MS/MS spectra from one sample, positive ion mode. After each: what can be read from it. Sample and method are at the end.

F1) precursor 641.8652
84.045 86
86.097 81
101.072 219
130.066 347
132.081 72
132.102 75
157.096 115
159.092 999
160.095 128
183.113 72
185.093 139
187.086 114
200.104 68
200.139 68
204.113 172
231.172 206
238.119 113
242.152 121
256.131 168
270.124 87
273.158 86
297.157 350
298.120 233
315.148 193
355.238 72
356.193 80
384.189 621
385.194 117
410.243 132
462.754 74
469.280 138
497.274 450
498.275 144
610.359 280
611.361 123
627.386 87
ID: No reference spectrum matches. No confident formula. By mass alone: 132.081 C9H10N+, 130.066 C9H8N+, 101.072 C4H9N2O+, 86.097 C5H12N+, 84.045 C4H6NO+. Possible markers: 130.066 (indole methylene). Retention 257 s.

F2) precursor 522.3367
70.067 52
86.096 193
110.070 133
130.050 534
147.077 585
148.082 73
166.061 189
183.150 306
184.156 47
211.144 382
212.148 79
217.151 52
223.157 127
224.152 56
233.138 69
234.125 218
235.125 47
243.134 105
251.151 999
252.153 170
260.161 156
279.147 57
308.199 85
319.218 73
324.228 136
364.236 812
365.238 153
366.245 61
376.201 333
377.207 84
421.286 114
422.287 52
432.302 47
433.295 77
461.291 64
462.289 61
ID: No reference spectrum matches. No confident formula. By mass alone: 130.050 C5H8NO3+, 86.096 C5H12N+. Possible markers: 86.096 (leucine or isoleucine immonium). Retention 258 s.

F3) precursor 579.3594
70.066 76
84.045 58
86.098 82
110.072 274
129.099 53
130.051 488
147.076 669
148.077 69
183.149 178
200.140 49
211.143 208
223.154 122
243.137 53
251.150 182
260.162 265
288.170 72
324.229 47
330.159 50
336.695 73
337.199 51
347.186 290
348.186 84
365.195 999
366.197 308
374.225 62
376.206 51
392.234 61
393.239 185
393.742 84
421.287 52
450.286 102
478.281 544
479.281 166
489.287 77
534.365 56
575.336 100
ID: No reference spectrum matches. No confident formula. By mass alone: 147.076 C5H11N2O3+, 130.051 C5H8NO3+, 86.098 C5H12N+, 84.045 C4H6NO+, 70.066 C4H8N+. Retention 259 s.

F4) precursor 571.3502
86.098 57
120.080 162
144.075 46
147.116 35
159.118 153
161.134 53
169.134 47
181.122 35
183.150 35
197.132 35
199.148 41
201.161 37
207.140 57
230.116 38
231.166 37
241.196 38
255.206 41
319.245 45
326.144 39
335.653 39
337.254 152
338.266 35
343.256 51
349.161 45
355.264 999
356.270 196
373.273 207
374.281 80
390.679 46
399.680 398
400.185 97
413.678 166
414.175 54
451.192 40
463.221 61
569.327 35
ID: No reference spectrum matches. No confident formula. By mass alone: 161.134 C12H17+, 159.118 C12H15+. Retention 263 s.

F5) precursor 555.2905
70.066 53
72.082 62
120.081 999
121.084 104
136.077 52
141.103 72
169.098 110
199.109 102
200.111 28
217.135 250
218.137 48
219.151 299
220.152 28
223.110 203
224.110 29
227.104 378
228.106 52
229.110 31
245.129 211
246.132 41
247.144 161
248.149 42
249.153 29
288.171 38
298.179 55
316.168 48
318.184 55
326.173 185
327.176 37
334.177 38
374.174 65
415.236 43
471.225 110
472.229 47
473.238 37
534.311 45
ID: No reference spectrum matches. No confident formula. By mass alone: 136.077 C8H10NO+, 120.081 C8H10N+, 72.082 C4H10N+, 70.066 C4H8N+. Possible markers: 120.081 (phenylalanine immonium). Retention 264 s.

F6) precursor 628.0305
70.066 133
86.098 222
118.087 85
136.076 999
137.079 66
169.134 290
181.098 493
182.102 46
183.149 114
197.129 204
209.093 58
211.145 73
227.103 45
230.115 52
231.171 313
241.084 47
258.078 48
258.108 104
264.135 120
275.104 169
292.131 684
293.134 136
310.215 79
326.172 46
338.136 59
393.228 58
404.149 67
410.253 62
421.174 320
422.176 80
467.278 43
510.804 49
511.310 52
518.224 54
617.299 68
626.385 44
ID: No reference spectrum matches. No confident formula. By mass alone: 118.087 C5H12NO2+, 86.098 C5H12N+, 70.066 C4H8N+. Possible markers: 86.098 (leucine or isoleucine immonium). Retention 266 s.

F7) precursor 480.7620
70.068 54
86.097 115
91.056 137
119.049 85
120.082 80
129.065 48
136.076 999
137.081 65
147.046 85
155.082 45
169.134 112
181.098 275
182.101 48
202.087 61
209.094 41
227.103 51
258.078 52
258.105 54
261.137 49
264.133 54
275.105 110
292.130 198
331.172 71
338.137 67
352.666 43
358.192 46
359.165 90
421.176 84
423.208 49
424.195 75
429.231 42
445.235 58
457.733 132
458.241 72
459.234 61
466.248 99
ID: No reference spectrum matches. No confident formula. By mass alone: 120.082 C8H10N+, 86.097 C5H12N+. Retention 266 s.

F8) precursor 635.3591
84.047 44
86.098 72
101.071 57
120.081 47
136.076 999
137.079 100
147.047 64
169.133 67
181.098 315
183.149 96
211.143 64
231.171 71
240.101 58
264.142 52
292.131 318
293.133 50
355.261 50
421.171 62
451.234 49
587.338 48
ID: Tentative composition C36H52NaO8+. Another ion of the same compound would help confirm this. Much of the strong signal is not assigned to this ion. Retention 266 s.

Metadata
Organism: Mus musculus
Mass spectrometer: impact
Preparation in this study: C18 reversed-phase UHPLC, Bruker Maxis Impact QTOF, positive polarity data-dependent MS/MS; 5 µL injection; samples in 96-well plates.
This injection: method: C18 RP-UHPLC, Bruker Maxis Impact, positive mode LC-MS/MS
